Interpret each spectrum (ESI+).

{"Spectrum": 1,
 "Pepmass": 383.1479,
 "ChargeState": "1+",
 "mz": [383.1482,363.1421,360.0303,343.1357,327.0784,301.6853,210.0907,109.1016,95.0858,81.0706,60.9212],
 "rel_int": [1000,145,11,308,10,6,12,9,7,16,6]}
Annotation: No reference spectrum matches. Formula: undetermined. Precursor loses HF to 363.1421. Small ions: 81.0706 C6H9+. Retention 7.3 min.

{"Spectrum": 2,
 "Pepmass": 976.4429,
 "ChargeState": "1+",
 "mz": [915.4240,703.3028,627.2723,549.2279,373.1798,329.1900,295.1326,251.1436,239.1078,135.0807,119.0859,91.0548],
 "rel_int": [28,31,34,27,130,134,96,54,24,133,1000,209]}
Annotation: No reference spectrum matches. Formula: undetermined. Small ions: 135.0807 C9H11O+, 119.0859 C9H11+, 91.0548 C7H7+. Possible markers: 91.0548 (benzyl or tropylium). Retention 7.3 min.

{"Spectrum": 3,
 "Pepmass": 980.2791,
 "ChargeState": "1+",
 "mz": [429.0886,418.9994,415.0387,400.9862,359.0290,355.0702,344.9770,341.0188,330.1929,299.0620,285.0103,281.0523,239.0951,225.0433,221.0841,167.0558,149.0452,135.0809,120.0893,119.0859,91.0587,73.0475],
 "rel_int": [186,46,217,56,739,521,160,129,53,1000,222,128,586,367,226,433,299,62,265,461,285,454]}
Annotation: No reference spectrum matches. Formula: undetermined. Small ions: 149.0452 C5H9O5+, 135.0809 C9H11O+, 119.0859 C9H11+. Retention 7.3 min.

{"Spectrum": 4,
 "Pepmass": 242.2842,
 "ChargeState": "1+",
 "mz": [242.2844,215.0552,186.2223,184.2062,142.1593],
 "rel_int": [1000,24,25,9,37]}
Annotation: [M]+ of C16H36N; a weak lead is Tetrabutylammonium, CCCC[N+](CCCC)(CCCC)CCCC or something close to it. Retention 7.4 min.
Assigned peaks: 142.1593 C9H20N+; 184.2062 C12H26N+ (loss of C4H10); 186.2223 C12H28N+ (loss of C4H8); 242.2844 C16H36N+ precursor
Possible structures for C16H36N [M]+ (probability): Tetrabutylammonium, CCCC[N+](CCCC)(CCCC)CCCC 0.36; not listed 0.64

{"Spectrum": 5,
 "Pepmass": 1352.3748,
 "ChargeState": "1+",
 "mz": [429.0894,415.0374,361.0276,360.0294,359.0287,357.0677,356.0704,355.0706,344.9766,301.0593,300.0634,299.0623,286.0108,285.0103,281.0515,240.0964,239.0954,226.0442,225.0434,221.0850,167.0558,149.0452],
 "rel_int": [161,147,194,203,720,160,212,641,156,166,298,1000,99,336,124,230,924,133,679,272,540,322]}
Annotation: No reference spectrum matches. Formula: undetermined. Small ions: 149.0452 C5H9O5+. Retention 7.4 min.

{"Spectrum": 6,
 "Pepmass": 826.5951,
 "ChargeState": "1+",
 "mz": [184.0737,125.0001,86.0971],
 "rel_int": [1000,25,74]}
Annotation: Probably PC 38:4;O, C46H84NO9P, as [M+H]+. Retention 7.4 min.
Assigned peaks: 86.0971 C5H12N+; 184.0737 C5H15NO4P+

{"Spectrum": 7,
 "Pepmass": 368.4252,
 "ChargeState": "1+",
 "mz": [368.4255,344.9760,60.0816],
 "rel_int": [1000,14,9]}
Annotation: Ion formula probably C25H54N+. Retention 7.5 min.

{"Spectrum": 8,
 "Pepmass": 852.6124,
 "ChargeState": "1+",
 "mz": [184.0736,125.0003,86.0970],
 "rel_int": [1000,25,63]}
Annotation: Probably PC 40:5;O, C48H86NO9P, as [M+H]+. Retention 7.5 min.
Assigned peaks: 86.0970 C5H12N+; 184.0736 C5H15NO4P+

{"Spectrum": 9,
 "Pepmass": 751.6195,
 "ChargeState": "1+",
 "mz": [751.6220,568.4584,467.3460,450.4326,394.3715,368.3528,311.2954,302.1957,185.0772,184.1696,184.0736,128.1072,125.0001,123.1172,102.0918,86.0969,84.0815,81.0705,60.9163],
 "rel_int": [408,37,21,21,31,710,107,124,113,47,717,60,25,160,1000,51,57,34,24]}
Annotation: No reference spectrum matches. Formula: undetermined. Small ions: 123.1172 C9H15+, 102.0918 C5H12NO+, 86.0969 C5H12N+, 84.0815 C5H10N+. Retention 7.5 min.

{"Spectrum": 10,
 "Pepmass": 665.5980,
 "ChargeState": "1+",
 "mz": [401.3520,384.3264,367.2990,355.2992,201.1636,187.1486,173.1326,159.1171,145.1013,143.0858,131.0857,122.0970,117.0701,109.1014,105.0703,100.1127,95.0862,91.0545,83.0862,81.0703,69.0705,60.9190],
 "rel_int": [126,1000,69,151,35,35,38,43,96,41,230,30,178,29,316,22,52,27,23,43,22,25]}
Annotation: Ion formula probably C44H77N2O2+. Retention 7.5 min.
Assigned peaks: 81.0703 C6H9+; 95.0862 C7H11+; 105.0703 C8H9+; 117.0701 C9H9+; 131.0857 C10H11+; 143.0858 C11H11+; 145.1013 C11H13+; 159.1171 C12H15+; 384.3264 C26H42NO+
Possible structures for C44H76N2O2 [M+H]+ (probability): CCCCCCCCC=CCCCCCCCC(=O)NCc1cccc(CNC(=O)CCCCCCCC=CCCCCCCCC)c1 0.10; CCCCCCCCC=CCCCCCCCC(=O)NCc1ccc(CNC(=O)CCCCCCCC=CCCCCCCCC)cc1 0.05; not listed 0.85

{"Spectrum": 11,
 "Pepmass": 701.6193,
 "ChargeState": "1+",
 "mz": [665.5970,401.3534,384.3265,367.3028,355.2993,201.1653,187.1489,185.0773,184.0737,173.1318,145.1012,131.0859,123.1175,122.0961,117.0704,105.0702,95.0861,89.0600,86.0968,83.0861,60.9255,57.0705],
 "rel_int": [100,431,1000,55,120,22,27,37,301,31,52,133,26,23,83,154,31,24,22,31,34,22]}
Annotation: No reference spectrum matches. Formula: undetermined. Small ions: 145.1012 C11H13+, 131.0859 C10H11+, 117.0704 C9H9+, 105.0702 C8H9+. Retention 7.5 min.

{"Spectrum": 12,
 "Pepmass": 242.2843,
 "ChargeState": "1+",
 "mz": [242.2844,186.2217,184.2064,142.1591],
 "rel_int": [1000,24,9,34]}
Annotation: Tentatively Tetrabutylammonium, CCCC[N+](CCCC)(CCCC)CCCC (C16H36N, [M]+). Likely class: Organonitrogen compounds. Retention 7.6 min.
Assigned peaks: 142.1591 C9H20N+; 184.2064 C12H26N+ (loss of C4H10); 186.2217 C12H28N+ (loss of C4H8); 242.2844 C16H36N+ precursor
Possible structures for C16H36N [M]+ (probability): Tetrabutylammonium, CCCC[N+](CCCC)(CCCC)CCCC 0.54; not listed 0.46

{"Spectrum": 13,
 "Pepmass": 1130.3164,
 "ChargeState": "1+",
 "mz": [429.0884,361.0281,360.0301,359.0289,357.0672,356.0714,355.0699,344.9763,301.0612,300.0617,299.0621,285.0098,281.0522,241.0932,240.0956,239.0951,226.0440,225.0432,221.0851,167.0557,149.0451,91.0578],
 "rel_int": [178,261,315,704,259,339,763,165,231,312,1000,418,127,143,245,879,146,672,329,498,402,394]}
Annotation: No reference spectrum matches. Formula: undetermined. Small ions: 149.0451 C5H9O5+. Retention 7.6 min.

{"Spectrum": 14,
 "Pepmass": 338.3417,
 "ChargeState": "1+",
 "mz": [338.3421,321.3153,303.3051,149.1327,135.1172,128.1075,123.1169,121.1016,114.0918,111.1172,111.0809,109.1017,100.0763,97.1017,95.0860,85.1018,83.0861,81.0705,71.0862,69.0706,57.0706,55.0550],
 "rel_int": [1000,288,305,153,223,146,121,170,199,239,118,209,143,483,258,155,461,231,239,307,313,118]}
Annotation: Likely formula C22H43NO ([M+H]+, ion C22H44NO+). Retention 7.6 min.
Assigned peaks: 55.0550 C4H7+; 57.0706 C4H9+; 69.0706 C5H9+; 71.0862 C5H11+; 81.0705 C6H9+; 83.0861 C6H11+; 85.1018 C6H13+; 95.0860 C7H11+; 97.1017 C7H13+; 100.0763 C5H10NO+; 109.1017 C8H13+; 111.0809 C7H11O+; 111.1172 C8H15+; 114.0918 C6H12NO+; 121.1016 C9H13+; 123.1169 C9H15+; 128.1075 C7H14NO+; 135.1172 C10H15+; 149.1327 C11H17+; 303.3051 C22H39+ (loss of H2O + NH3); 321.3153 C22H41O+ (loss of NH3); 338.3421 C22H44NO+ precursor

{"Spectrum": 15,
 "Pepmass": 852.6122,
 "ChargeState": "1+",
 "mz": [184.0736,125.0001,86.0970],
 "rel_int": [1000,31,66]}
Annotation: Probably PC 40:5;O, C48H86NO9P, as [M+H]+. Retention 7.7 min.
Assigned peaks: 86.0970 C5H12N+; 184.0736 C5H15NO4P+

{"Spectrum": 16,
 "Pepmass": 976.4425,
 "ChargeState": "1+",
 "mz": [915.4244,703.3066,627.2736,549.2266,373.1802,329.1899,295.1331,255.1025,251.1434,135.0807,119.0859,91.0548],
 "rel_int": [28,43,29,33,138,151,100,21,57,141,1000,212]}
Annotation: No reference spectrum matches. Formula: undetermined. Small ions: 119.0859 C9H11+, 91.0548 C7H7+. Possible markers: 91.0548 (benzyl or tropylium). Retention 7.7 min.

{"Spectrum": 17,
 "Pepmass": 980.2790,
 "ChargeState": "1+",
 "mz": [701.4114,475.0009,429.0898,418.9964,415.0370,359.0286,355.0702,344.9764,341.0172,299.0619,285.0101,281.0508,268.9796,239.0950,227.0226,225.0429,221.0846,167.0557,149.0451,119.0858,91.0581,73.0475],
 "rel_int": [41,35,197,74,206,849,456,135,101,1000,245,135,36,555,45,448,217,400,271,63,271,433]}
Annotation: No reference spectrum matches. Formula: undetermined. Small ions: 149.0451 C5H9O5+, 119.0858 C9H11+. Retention 7.7 min.

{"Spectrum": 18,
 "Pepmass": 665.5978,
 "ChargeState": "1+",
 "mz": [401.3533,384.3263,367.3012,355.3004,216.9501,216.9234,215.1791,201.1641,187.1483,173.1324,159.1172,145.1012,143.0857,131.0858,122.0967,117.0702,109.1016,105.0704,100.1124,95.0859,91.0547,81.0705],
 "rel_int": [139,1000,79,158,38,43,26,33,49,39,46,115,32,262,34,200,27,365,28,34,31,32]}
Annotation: Ion formula probably C44H77N2O2+. Retention 7.7 min.
Assigned peaks: 105.0704 C8H9+; 117.0702 C9H9+; 131.0858 C10H11+; 145.1012 C11H13+; 159.1172 C12H15+; 187.1483 C14H19+; 355.3004 C25H39O+; 367.3012 C26H39O+; 384.3263 C26H42NO+; 401.3533 C26H45N2O+
Possible structures for C44H76N2O2 [M+H]+ (probability): CCCCCCCCC=CCCCCCCCC(=O)NCc1cccc(CNC(=O)CCCCCCCC=CCCCCCCCC)c1 0.10; CCCCCCCCC=CCCCCCCCC(=O)NCc1ccc(CNC(=O)CCCCCCCC=CCCCCCCCC)cc1 0.05; not listed 0.85

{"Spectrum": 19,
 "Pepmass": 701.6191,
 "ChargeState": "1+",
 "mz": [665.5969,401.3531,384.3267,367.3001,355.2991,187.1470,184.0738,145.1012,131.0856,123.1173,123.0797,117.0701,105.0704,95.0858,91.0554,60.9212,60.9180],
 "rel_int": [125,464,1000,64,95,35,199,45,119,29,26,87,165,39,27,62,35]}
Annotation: Ion formula probably C44H81N2O4+. Retention 7.7 min.
Assigned peaks: 105.0704 C8H9+; 117.0701 C9H9+; 131.0856 C10H11+; 145.1012 C11H13+; 184.0738 C9H12O4+•; 367.3001 C26H39O+; 384.3267 C26H42NO+; 401.3531 C26H45N2O+
Possible structures for C44H80N2O4 [M+H]+ (probability): CCCCCCC(O)CCCCCCCCCCC(=O)NCc1cccc(CNC(=O)CCCCCCCCCCC(O)CCCCCC)c1 0.28; not listed 0.72

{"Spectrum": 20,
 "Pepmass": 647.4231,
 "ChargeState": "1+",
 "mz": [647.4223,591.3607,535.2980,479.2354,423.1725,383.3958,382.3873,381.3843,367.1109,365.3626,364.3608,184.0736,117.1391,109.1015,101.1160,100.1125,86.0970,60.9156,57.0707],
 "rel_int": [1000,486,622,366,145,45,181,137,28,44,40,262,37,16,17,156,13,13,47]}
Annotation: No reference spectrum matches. Formula: undetermined. Precursor loses C4H8 to 591.3607. Small ions: 117.1391 C6H17N2+, 100.1125 C6H14N+, 57.0707 C4H9+. Retention 7.7 min.

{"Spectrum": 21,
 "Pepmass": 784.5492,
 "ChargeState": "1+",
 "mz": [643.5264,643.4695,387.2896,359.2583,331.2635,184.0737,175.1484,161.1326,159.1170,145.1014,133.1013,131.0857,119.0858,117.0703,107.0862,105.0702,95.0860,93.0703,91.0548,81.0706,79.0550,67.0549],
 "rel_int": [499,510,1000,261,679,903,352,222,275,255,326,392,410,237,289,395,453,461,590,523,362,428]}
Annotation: Ion formula probably C43H79NO9P+. The spectrum may be mixed. Retention 7.8 min.
Assigned peaks: 67.0549 C5H7+; 79.0550 C6H7+; 81.0706 C6H9+; 91.0548 C7H7+; 93.0703 C7H9+; 95.0860 C7H11+; 105.0702 C8H9+; 107.0862 C8H11+; 117.0703 C9H9+; 119.0858 C9H11+; 131.0857 C10H11+; 133.1013 C10H13+; 145.1014 C11H13+; 159.1170 C12H15+; 161.1326 C12H17+; 175.1484 C13H19+; 184.0737 C5H15NO4P+; 331.2635 C22H35O2+; 359.2583 C23H35O3+; 387.2896 C25H39O3+; 643.4695 C36H68O7P+; 643.5264 C41H72O3P+

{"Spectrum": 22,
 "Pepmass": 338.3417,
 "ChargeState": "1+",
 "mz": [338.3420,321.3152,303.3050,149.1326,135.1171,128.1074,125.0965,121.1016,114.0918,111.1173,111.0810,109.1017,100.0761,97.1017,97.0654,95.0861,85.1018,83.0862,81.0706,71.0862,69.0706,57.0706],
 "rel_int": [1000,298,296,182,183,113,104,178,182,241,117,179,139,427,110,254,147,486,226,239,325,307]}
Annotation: Likely formula C22H43NO ([M+H]+, ion C22H44NO+). Retention 7.8 min.
Assigned peaks: 57.0706 C4H9+; 69.0706 C5H9+; 71.0862 C5H11+; 81.0706 C6H9+; 83.0862 C6H11+; 85.1018 C6H13+; 95.0861 C7H11+; 97.0654 C6H9O+; 97.1017 C7H13+; 100.0761 C5H10NO+; 109.1017 C8H13+; 111.0810 C7H11O+; 111.1173 C8H15+; 114.0918 C6H12NO+; 121.1016 C9H13+; 125.0965 C8H13O+; 128.1074 C7H14NO+; 135.1171 C10H15+; 149.1326 C11H17+; 303.3050 C22H39+ (loss of H2O + NH3); 321.3152 C22H41O+ (loss of NH3); 338.3420 C22H44NO+ precursor

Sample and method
Sample origin: Danio rerio
Acquired on: Thermo Q Exactive HF-X Orbitrap
Material: muscle
Method: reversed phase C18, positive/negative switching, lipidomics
Genotype: wild type
Time: 4 weeks
This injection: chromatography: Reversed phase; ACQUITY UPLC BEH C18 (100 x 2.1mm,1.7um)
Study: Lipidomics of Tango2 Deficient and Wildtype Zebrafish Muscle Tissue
